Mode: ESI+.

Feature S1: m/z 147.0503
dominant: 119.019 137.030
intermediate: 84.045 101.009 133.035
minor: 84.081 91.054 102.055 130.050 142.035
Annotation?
Losses from the precursor: C2H4 to 119.019, C2H6O to 101.009.

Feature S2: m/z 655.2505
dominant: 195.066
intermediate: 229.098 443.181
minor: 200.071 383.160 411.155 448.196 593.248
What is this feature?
Tentative formulas, best first: C33H39N2O12+ (score 0.09, explains 82%).

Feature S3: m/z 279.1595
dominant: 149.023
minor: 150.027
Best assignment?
Ion C16H23O4+, likely [M+H]+ of C16H22O4; structure open.
Ranked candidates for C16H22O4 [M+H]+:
  30% Diisobutyl phthalate, CC(C)COC(=O)c1ccccc1C(=O)OCC(C)C
  8% Octyl hydrogen phthalate, CCCCCCCCOC(=O)c1ccccc1C(=O)O
  6% Dibutyl phthalate, CCCCOC(=O)c1ccccc1C(=O)OCCCC
  56% something else

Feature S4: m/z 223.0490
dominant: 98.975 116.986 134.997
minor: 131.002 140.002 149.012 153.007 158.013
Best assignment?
Probably not a sample metabolite as such: calcium adduct ion, CaC6H15O6+.

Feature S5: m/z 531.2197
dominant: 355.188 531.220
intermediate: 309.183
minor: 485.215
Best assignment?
Losses from the precursor: CH2O2 to 485.215, C6H8O6 to 355.188. Ion C26H36NaO10+, likely [M+Na]+ of C26H36O10; structure open.

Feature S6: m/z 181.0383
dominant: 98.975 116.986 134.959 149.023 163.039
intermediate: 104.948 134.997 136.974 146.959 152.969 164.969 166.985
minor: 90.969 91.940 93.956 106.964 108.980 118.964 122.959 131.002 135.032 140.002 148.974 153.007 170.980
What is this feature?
Reads as inorganic or metal-containing ion.

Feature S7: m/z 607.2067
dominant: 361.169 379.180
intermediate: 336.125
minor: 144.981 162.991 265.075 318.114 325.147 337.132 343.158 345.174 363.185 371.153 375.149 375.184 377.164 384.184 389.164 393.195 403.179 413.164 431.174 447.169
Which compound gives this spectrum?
Tentative formulas, best first: C26H41O12P2+ (score 0.50, explains 100%).

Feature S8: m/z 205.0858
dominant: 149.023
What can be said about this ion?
Losses from the precursor: C4H8 to 149.023. Ion C12H13O3+, likely [M+H]+ of C12H12O3; structure open.
Ranked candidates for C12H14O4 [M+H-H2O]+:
  10% Monobutyl phthalate, CCCCOC(=O)c1ccccc1C(=O)O
  90% something else

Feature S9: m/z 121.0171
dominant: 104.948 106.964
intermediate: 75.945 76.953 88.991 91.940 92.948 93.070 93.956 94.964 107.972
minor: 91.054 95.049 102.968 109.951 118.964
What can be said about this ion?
Reads as inorganic or metal-containing ion.

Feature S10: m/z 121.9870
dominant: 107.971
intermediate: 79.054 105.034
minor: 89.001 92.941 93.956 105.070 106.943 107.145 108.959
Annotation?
Reads as inorganic or metal-containing ion.

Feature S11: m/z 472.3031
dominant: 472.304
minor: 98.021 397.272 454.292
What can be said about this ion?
Losses from the precursor: H2O to 454.292, C2H5NO2 to 397.272. [M+Na]+ of C26H43NO5; best candidate, uncertain: glycodeoxycholic acid, CC(CCC(=O)NCC(=O)O)C1CCC2C3CCC4CC(O)CCC4(C)C3CC(O)C12C. Class: Steroids and steroid derivatives.
Ranked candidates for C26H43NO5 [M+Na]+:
  55% glycodeoxycholic acid, CC(CCC(=O)NCC(=O)O)C1CCC2C3CCC4CC(O)CCC4(C)C3CC(O)C12C
  7% Glycoursodeoxycholic acid, CC(CCC(=O)NCC(=O)O)C1CCC2C3C(O)CC4CC(O)CCC4(C)C3CCC12C
  4% Glycohyodeoxycholic acid, CC(CCC(=O)NCC(=O)O)C1CCC2C3CC(O)C4CC(O)CCC4(C)C3CCC12C
  34% something else

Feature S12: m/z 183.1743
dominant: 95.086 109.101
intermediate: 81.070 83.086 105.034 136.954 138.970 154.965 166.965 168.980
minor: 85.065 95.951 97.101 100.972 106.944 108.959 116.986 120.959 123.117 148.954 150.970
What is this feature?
Ion C12H23O+, likely [M+H]+ of C12H22O; structure open.
Ranked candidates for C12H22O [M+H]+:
  27% Geosmin, CC1CCCC2(C)CCCCC12O
  5% 1,4-dimethyl-3,3a,4,5,6,7,8,8a-octahydro-2H-azulen-1-ol, CC1CCCCC2C1CCC2(C)O
  5% Cyclododecanone, O=C1CCCCCCCCCCC1
  63% something else

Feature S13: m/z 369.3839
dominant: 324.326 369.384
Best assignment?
Losses from the precursor: C2H7N to 324.326. Ion C23H49N2O+, likely [M+H]+ of C23H48N2O; structure open.
Ranked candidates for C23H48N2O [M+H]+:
  39% Stearamidopropyl dimethylamine, CCCCCCCCCCCCCCCCCC(=O)NCCCN(C)C
  24% N-[3-(dimethylamino)propyl]-16-methylheptadecanamide, CC(C)CCCCCCCCCCCCCCC(=O)NCCCN(C)C
  8% N-[1-(dimethylamino)propan-2-yl]octadecanamide, CCCCCCCCCCCCCCCCCC(=O)NC(C)CN(C)C
  29% something else

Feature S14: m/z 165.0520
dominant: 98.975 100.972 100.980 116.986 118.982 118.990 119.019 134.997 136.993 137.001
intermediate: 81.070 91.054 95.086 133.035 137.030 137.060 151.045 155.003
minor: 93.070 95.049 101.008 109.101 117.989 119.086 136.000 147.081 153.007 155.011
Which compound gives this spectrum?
Small ions: 95.049 C6H7O+, 81.070 C6H9+.

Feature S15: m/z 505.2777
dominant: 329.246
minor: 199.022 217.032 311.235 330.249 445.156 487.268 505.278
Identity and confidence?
Losses from the precursor: C6H8O6 to 329.246. Ion C26H42NaO8+, likely [M+Na]+ of C26H42O8; structure open.

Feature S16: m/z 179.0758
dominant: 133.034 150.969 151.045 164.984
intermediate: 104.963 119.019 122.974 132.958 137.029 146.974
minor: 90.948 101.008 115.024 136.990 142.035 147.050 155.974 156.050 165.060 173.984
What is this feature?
Losses from the precursor: C2H4 to 151.045, C3H6 to 137.029, C2H6O to 133.034.

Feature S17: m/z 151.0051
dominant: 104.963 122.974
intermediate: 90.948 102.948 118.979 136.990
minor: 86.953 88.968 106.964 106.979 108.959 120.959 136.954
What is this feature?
Reads as inorganic or metal-containing ion.

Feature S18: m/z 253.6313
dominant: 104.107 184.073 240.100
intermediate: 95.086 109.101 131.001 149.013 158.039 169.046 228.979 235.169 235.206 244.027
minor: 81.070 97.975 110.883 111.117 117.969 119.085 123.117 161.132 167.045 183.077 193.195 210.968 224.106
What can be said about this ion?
No confident match or formula.

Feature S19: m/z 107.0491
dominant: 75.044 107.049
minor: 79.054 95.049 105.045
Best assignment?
Ion formula C7H7O+; adduct and structure open.
